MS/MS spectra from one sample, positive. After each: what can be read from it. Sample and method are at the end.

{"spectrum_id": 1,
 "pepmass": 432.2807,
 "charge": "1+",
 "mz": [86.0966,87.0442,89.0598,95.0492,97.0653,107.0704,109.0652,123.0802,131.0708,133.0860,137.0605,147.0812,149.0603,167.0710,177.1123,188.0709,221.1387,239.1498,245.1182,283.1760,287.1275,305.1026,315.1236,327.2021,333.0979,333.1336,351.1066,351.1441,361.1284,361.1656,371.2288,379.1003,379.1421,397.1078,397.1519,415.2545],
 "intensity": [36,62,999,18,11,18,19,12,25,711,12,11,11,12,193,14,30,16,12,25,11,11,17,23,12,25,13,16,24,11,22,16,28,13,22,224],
 "label": ["","C4H7O2+","C4H9O2+ (*CCOCCO)","","","","","","","","","","","","C8H17O4+ (*CCOCCOCCOCCO)","","","","","","","","","","","","","","","","","","","","","C18H39O10+ (loss of NH3)"]}
Interpretation: Likely Nonaethylene glycol, OCCOCCOCCOCCOCCOCCOCCOCCOCCO (C18H38O10, [M+NH4]+). Likely class: Organooxygen compounds. It comes off at 3.8 min.
Possible structures for C18H38O10 [M+NH4]+ (probability): Nonaethylene glycol, OCCOCCOCCOCCOCCOCCOCCOCCOCCO: 87%; not listed: 13%

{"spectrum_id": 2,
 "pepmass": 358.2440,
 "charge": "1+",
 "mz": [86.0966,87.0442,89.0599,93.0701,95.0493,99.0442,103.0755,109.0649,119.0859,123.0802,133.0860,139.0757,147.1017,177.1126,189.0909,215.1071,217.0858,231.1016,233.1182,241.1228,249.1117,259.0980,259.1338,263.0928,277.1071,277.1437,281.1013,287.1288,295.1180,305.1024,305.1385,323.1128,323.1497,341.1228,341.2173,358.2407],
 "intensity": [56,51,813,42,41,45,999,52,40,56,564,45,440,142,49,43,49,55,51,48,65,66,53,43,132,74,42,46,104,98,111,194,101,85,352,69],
 "label": ["","C4H7O2+","C4H9O2+","C7H9+","C6H7O+","C5H7O2+","C5H11O2+","C7H9O+","","","","C8H11O2+","C7H15O3+","C8H17O4+","C12H13O2+","","","","","","","","","","","","","","","","","","","","C15H33O8+ (loss of NH3)","C15H36NO8+ (precursor)"]}
Interpretation: [M+NH4]+ of C15H32O8; a weak lead is COCCOCCOCCOCCOCCOCCOCCO or something close to it. Likely class: Organooxygen compounds. It comes off at 3.8 min.
Possible structures for C15H32O8 [M+NH4]+ (probability): COCCOCCOCCOCCOCCOCCOCCO: 40%; not listed: 60%

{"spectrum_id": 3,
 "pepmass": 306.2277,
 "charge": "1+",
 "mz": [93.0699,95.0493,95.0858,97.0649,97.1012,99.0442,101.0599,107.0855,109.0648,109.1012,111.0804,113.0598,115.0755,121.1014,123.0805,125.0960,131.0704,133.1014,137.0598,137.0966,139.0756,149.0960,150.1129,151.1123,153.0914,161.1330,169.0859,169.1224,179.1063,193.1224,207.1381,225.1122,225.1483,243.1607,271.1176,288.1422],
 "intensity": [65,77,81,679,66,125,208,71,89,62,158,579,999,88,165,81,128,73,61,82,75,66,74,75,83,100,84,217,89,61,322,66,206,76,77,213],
 "label": ["C7H9+","C6H7O+","C7H11+","C6H9O+","C7H13+","C5H7O2+","C5H9O2+","C8H11+","C7H9O+","C8H13+","C7H11O+","C6H9O2+","C6H11O2+","","","C8H13O+","C6H11O3+","","C8H9O2+","","C8H11O2+","C10H13O+","C6H16NO3+","C10H15O+","C9H13O2+","C12H17+","","","","C12H17O2+","C13H19O2+ (loss of C2H13NO3)","","C13H21O3+ (loss of C2H11NO2)","","",""]}
Interpretation: Ion C15H32NO5+, likely [M+NH4]+ of C15H28O5; structure open. It comes off at 3.8 min.

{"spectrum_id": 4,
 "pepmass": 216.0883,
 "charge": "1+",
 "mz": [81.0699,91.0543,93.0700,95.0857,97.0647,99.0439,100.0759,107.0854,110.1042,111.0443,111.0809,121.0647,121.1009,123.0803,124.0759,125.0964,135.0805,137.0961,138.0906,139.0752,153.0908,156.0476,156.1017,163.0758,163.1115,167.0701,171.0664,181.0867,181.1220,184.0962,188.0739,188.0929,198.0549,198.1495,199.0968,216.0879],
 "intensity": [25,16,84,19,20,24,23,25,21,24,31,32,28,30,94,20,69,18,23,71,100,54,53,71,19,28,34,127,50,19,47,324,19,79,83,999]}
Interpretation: Precursor loses CO to 188.0929, CH3NO to 171.0664. By mass alone: 171.0664 C9H7N4+, 156.1017 C8H14NO2+, 135.0805 C9H11O+, 125.0964 C8H13O+, 124.0759 C7H10NO+, 121.0647 C8H9O+, 111.0809 C7H11O+, 111.0443 C6H7O2+, 107.0854 C8H11+, 100.0759 C5H10NO+, 99.0439 C5H7O2+, 97.0647 C6H9O+, 95.0857 C7H11+, 93.0700 C7H9+, 81.0699 C6H9+. Formula: undetermined. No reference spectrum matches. It comes off at 3.9 min.

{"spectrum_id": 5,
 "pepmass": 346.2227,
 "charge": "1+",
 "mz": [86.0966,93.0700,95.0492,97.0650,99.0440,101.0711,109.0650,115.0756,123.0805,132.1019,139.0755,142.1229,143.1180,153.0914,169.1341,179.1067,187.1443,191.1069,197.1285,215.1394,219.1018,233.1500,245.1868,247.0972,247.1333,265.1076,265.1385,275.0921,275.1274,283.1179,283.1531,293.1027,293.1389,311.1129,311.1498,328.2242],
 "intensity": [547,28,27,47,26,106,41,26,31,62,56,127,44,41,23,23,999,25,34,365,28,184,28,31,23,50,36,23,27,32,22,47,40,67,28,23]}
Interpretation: By mass alone: 142.1229 C8H16NO+, 139.0755 C8H11O2+, 132.1019 C6H14NO2+, 101.0711 C4H9N2O+, 86.0966 C5H12N+. Formula: undetermined. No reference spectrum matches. It comes off at 3.9 min.

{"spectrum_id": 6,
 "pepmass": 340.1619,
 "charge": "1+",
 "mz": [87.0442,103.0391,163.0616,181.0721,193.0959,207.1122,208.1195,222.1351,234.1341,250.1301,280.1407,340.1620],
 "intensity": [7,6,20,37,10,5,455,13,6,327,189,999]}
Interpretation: Precursor loses C2H4O2 to 280.1407, C5H8O4 to 208.1195. Formula: undetermined. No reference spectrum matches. It comes off at 3.9 min.

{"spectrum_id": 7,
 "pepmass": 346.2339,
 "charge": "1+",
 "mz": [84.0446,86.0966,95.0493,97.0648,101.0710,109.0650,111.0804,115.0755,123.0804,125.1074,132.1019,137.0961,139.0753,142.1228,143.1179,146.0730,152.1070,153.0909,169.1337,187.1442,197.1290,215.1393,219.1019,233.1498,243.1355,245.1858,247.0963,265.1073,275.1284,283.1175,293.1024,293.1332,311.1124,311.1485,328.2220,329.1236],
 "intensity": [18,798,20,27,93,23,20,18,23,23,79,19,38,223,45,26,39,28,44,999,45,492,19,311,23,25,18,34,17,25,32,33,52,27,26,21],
 "label": ["","C5H12N+","","","C4H9N2O+","","","","","","C6H14NO2+","","","C8H16NO+","C7H15N2O+","","","","C9H17N2O+","C9H19N2O2+","C10H17N2O2+","C10H19N2O3+","","C10H21N2O4+","","","","","","","","","","","",""]}
Interpretation: [M+H]+ of C16H31N3O5; a weak lead is Thr-Leu-Ile, CCC(C)C(NC(=O)C(CC(C)C)NC(=O)C(N)C(C)O)C(=O)O or something close to it. Likely class: Polypeptides. It comes off at 3.9 min.
Possible structures for C16H31N3O5 [M+H]+ (probability): Thr-Ile-Ile, CCC(C)C(NC(=O)C(NC(=O)C(N)C(C)O)C(C)CC)C(=O)O: 13%; Thr-Ile-Leu, CCC(C)C(NC(=O)C(N)C(C)O)C(=O)NC(CC(C)C)C(=O)O: 7%; Thr-Leu-Ile, CCC(C)C(NC(=O)C(CC(C)C)NC(=O)C(N)C(C)O)C(=O)O: 5%; not listed: 75%

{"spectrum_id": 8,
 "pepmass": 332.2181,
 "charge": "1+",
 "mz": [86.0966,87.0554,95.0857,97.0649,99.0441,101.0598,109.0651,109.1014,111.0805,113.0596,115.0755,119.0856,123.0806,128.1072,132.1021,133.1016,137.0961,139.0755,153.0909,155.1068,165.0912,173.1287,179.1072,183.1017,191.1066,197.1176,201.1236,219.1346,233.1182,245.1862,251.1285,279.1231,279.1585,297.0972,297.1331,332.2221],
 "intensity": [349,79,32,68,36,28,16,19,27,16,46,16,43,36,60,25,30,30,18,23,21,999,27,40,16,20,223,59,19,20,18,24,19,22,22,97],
 "label": ["C5H12N+","C3H7N2O+","","C6H9O+","","","","","","","C6H11O2+","","","","C6H14NO2+","","","","","","","C8H17N2O2+","","","","","C9H17N2O3+","C9H19N2O4+","","","","","","","","C15H30N3O5+ (precursor)"]}
Interpretation: [M+H]+ of C15H29N3O5; a weak lead is Ser-Ile-Leu, CCC(C)C(NC(=O)C(N)CO)C(=O)NC(CC(C)C)C(=O)O or something close to it. Likely class: Carboxylic acids and derivatives. It comes off at 4.0 min.
Possible structures for C15H29N3O5 [M+H]+ (probability): Ser-Ile-Ile, CCC(C)C(NC(=O)C(NC(=O)C(N)CO)C(C)CC)C(=O)O: 16%; Ser-Ile-Leu, CCC(C)C(NC(=O)C(N)CO)C(=O)NC(CC(C)C)C(=O)O: 10%; Ser-Leu-Leu, CC(C)CC(NC(=O)C(CC(C)C)NC(=O)C(N)CO)C(=O)O: 4%; Ser-Leu-Ile, CCC(C)C(NC(=O)C(CC(C)C)NC(=O)C(N)CO)C(=O)O: 4%; not listed: 66%

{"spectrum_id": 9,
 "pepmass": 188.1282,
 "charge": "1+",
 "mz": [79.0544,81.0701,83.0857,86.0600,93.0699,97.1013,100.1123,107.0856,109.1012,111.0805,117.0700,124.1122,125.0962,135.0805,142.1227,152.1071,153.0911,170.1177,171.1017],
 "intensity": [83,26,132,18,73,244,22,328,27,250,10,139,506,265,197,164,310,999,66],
 "label": ["C6H7+","","C6H11+","","C7H9+ (loss of C2H9NO3)","C7H13+ (loss of C2H5NO3)","","C8H11+ (loss of CH7NO3)","","C7H11O+ (loss of C2H7NO2)","","C8H14N+ (loss of CH2O2 + H2O)","C8H13O+ (loss of CH5NO2)","C9H11O+ (loss of 2 H2O + NH3)","C8H16NO+ (loss of CH2O2)","C9H14NO+ (loss of 2 H2O)","C9H13O2+ (loss of H2O + NH3)","C9H16NO2+ (loss of H2O)","C9H15O3+ (loss of NH3)"]}
Interpretation: [M+H]+ of C9H17NO3; best candidate, uncertain: 9-amino-9-oxononanoic acid, NC(=O)CCCCCCCC(=O)O. Likely class: Fatty Acyls. It comes off at 4.0 min.
Possible structures for C9H17NO3 [M+H]+ (probability): 9-amino-9-oxononanoic acid, NC(=O)CCCCCCCC(=O)O: 53%; 8-amino-7-oxononanoic acid, CC(N)C(=O)CCCCCC(=O)O: 7%; 8-amino-2-methyl-8-oxooctanoic acid, CC(CCCCCC(N)=O)C(=O)O: 5%; not listed: 35%

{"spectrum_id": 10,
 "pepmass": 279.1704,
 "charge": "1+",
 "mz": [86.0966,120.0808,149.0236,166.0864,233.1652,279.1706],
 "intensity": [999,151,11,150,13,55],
 "label": ["C5H12N+","C8H10N+","","C9H12NO2+","","C15H23N2O3+ (precursor)"]}
Interpretation: [M+H]+ of C15H22N2O3; a weak lead is H-Leu-Phe-OH, CC(C)CC(N)C(=O)NC(Cc1ccccc1)C(=O)O or something close to it. Likely class: Carboxylic acids and derivatives. It comes off at 4.0 min.
Possible structures for C15H22N2O3 [M+H]+ (probability): H-Leu-Phe-OH, CC(C)CC(N)C(=O)NC(Cc1ccccc1)C(=O)O: 53%; H-Ile-Phe, CCC(C)C(N)C(=O)NC(Cc1ccccc1)C(=O)O: 6%; not listed: 41%

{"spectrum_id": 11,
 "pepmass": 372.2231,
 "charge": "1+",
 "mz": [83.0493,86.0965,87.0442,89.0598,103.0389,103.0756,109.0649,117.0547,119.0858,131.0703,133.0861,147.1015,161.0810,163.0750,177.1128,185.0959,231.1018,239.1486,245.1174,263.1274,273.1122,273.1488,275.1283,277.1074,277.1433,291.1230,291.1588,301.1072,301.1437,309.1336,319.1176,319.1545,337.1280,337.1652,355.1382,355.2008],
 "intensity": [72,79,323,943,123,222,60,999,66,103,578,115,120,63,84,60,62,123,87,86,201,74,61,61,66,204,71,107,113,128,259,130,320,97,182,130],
 "label": ["C5H7O+","","C4H7O2+","C4H9O2+","C4H7O3+","C5H11O2+","C7H9O+","C5H9O3+","C9H11+","C6H11O3+","","C7H15O3+","C7H13O4+","C10H11O2+","C8H17O4+","C13H13O+","","C10H23O6+","","","","","","","","","","","","","","","","","",""]}
Interpretation: [M+NH4]+ of C15H30O9; a weak lead is COC(=O)COCCOCCOCCOCCOCCOCCO or something close to it. Likely class: Carboxylic acids and derivatives. It comes off at 4.0 min.
Possible structures for C15H30O9 [M+NH4]+ (probability): COC(=O)COCCOCCOCCOCCOCCOCCO: 16%; O=C(O)CCOCCOCCOCCOCCOCCOCCO: 4%; not listed: 80%

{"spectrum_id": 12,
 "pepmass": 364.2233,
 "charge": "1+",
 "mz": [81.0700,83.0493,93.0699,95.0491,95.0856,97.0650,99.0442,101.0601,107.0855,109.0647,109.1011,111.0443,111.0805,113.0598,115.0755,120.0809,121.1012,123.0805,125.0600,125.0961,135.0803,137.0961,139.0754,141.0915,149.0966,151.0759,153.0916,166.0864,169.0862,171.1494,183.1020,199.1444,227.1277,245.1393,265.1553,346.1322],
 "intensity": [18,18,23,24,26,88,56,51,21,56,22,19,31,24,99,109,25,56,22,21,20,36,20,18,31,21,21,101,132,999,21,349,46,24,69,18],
 "label": ["","","","","","C6H9O+","C5H7O2+","C5H9O2+","","C7H9O+","","","","","C6H11O2+","C8H10N+","","","","","","","","","","","","C9H12NO2+","C9H13O3+","C9H19N2O+","","C10H19N2O2+","C12H19O4+","","C14H21N2O3+ (loss of C5H9NO)",""]}
Interpretation: Likely Val-Val-Phe, CC(C)C(N)C(=O)NC(C(=O)NC(Cc1ccccc1)C(=O)O)C(C)C or a close isomer (C19H29N3O4, [M+H]+). Likely class: Polypeptides. It comes off at 4.0 min.
Possible structures for C19H29N3O4 [M+H]+ (probability): Val-Val-Phe, CC(C)C(N)C(=O)NC(C(=O)NC(Cc1ccccc1)C(=O)O)C(C)C: 71%; not listed: 29%

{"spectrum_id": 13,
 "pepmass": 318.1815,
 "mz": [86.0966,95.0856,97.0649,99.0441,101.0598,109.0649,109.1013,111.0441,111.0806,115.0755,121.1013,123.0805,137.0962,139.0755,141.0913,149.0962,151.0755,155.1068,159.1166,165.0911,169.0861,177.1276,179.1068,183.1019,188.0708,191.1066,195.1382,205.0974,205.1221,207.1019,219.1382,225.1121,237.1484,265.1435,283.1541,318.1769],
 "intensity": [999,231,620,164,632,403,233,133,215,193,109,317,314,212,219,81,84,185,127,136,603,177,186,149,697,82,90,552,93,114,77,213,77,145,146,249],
 "label": ["C5H12N+","C7H11+","C6H9O+","C5H7O2+","C5H9O2+","C7H9O+","C8H13+","C6H7O2+","C7H11O+","C6H11O2+","","","","C8H11O2+","C8H13O2+","C10H13O+","C9H11O2+","C9H15O2+","C12H15+","C10H13O2+","C9H13O3+","C12H17O+","C11H15O2+","C10H15O3+","C11H10NO2+","C12H15O2+","C12H19O2+","C11H13N2O2+","C13H17O2+","","C14H19O2+ (loss of C3H5N3O)","","C14H21O3+ (loss of C3H3N3)","","",""]}
Interpretation: Best ion formula, uncertain: C17H24N3O3+. Likely class: Carboxylic acids and derivatives. It comes off at 4.0 min.
Possible structures for C17H23N3O3 [M+H]+ (probability): H-ile-trp-oh, CCC(C)C(N)C(=O)NC(Cc1c[nH]c2ccccc12)C(=O)O: 19%; not listed: 81%

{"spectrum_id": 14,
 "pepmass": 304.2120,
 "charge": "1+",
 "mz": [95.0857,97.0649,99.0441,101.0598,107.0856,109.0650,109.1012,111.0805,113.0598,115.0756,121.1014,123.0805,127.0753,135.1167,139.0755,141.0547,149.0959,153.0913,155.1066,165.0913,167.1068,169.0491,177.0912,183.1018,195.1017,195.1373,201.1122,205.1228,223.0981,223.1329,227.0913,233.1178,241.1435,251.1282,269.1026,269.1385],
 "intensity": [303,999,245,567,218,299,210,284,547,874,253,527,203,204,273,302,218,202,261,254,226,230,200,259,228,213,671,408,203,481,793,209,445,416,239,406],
 "label": ["C7H11+","C6H9O+","C5H7O2+","C5H9O2+","C8H11+","C7H9O+","C8H13+","C7H11O+","C6H9O2+","C6H11O2+","","","C7H11O2+","C10H15+","C8H11O2+","C7H9O3+","C10H13O+","C9H13O2+","C9H15O2+","C10H13O2+","C10H15O2+","","","","","C12H19O2+","C10H17O4+","C13H17O2+ (loss of C2H13NO3)","","C13H19O3+ (loss of C2H11NO2)","","","C13H21O4+ (loss of C2H9NO)","","",""]}
Interpretation: Best ion formula, uncertain: C15H30NO5+. It comes off at 4.1 min.

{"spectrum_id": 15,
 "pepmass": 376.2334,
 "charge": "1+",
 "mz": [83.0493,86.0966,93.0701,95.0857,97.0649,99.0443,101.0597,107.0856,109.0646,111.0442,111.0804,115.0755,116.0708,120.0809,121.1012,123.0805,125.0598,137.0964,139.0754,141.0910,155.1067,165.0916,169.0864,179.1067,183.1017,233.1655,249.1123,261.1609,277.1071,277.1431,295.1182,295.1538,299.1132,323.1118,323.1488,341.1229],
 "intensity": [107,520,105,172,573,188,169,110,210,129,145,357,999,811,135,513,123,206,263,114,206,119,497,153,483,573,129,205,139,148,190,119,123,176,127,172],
 "label": ["C5H7O+","","C7H9+","C7H11+","C6H9O+","C5H7O2+","C5H9O2+","C8H11+","C7H9O+","C6H7O2+","C7H11O+","C6H11O2+","","","","","C7H9O2+","","C8H11O2+","C8H13O2+","C9H15O2+","C10H13O2+","C9H13O3+","C11H15O2+","C10H15O3+","","","","","C16H21O4+ (loss of C2H13NO3)","","C16H23O5+ (loss of C2H11NO2)","","","",""]}
Interpretation: Best ion formula, uncertain: C18H34NO7+. The call may need more than this one scan. It comes off at 4.1 min.

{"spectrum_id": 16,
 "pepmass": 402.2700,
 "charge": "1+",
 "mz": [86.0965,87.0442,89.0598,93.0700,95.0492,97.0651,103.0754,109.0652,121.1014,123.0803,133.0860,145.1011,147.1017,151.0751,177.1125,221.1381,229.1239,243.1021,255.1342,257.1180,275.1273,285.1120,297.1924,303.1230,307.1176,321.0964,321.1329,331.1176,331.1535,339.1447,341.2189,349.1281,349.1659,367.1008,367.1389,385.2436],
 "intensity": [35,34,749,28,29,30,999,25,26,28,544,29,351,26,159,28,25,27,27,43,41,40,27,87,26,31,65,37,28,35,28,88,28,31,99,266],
 "label": ["","","C4H9O2+","","","","C5H11O2+","","","","","","C7H15O3+","","C8H17O4+","","","","","","","","","","","","","","","","","","","","","C17H37O9+ (loss of NH3)"]}
Interpretation: [M+NH4]+ of C17H36O9; a weak lead is COCCOCCOCCOCCOCCOCCOCCOCCO or something close to it. It comes off at 4.1 min.
Possible structures for C17H36O9 [M+NH4]+ (probability): COCCOCCOCCOCCOCCOCCOCCOCCO: 35%; not listed: 65%

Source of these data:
Organism: Pseudo-nitzschia cuspidata
Mass spectrometer: Q Exactive
Sample: method: Q Exactive; treatment: jasmonic acid
Data set: 220420 PcuspJA EnvMetabOrbi
Keywords: Ocean
Accession: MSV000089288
